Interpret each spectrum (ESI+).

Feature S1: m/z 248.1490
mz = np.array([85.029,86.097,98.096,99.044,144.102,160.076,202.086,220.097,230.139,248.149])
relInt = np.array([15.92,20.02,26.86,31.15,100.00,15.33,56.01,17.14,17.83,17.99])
label = ["C4H5O2+","C5H12N+","C6H12N+","C5H7O2+","C7H14NO2+","C10H10NO+","","","C11H20NO4+","C11H22NO5+ (precursor)"]
Result: C11H22NO5+; most likely C11H21NO5 as [M+H]+. No structure assigned. Eluted at 25 s.

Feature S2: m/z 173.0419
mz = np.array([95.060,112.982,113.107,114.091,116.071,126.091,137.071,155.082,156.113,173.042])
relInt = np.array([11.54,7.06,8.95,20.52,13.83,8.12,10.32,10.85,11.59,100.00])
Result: No formula scored well. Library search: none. Eluted at 16 s.

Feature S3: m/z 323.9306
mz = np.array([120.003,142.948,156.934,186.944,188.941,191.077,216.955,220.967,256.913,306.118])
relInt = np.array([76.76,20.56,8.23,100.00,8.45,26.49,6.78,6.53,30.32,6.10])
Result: Reads as inorganic or metal-containing ion. Eluted at 14 s.

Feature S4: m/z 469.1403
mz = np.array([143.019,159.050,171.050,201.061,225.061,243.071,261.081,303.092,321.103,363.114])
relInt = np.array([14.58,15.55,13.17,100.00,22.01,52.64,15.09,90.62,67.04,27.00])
label = ["","","","","","","","C19H12FN2O+","C19H14FN2O2+",""]
Result: Ion formula probably C22H24F3N2O4S+. Eluted at 21 s.
Ranked candidates for C22H23F3N2O4S [M+H]+: 21% Cc1ccccc1SCC(=O)OCC(=O)Nc1cc(C(F)(F)F)ccc1N1CCOCC1; 79% none of these

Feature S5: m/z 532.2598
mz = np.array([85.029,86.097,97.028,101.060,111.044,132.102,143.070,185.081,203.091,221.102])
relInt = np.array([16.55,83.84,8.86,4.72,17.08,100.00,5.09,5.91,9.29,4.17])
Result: Formula candidates: C21H42NO14+, score 0.82. Under C21H42NO14+: assigned ions: 221.102 C9H17O6+, 203.091 C9H15O5+, 185.081 C9H13O4+, 143.070 C7H11O3+, 111.044 C6H7O2+, 101.060 C5H9O2+, 97.028 C5H5O2+, 85.029 C4H5O2+. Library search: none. Eluted at 22 s.

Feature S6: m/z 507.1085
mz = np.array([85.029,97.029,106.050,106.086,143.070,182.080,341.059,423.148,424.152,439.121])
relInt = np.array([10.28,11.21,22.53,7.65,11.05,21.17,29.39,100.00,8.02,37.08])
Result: Low-mass fragments fit 143.070 C7H11O3+, 106.086 C4H12NO2+, 106.050 C3H8NO3+, 97.029 C5H5O2+, 85.029 C4H5O2+. No formula scored well. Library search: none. Eluted at 19 s.

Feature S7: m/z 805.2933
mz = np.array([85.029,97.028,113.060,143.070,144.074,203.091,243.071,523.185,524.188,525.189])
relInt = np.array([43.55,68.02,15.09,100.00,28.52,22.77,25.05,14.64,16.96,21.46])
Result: Low-mass fragments fit 143.070 C7H11O3+, 113.060 C6H9O2+, 97.028 C5H5O2+, 85.029 C4H5O2+. No formula scored well. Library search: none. Eluted at 24 s.

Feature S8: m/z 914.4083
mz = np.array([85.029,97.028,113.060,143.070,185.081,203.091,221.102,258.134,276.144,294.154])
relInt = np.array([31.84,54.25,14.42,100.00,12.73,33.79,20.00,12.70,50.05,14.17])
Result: Low-mass fragments fit 143.070 C7H11O3+, 113.060 C6H9O2+, 97.028 C5H5O2+, 85.029 C4H5O2+. No formula scored well. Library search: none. Eluted at 24 s.

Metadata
Species: Homo sapiens
Acquired on: Q Exactive
Study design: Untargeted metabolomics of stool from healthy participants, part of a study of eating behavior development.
Extract: ethanol-water (9:1)
Clinical group: healthy
Material: stool
Method: C18 RP-UHPLC, Q Exactive, positive mode
Title: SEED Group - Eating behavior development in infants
Keywords: Metabolomics
Accession: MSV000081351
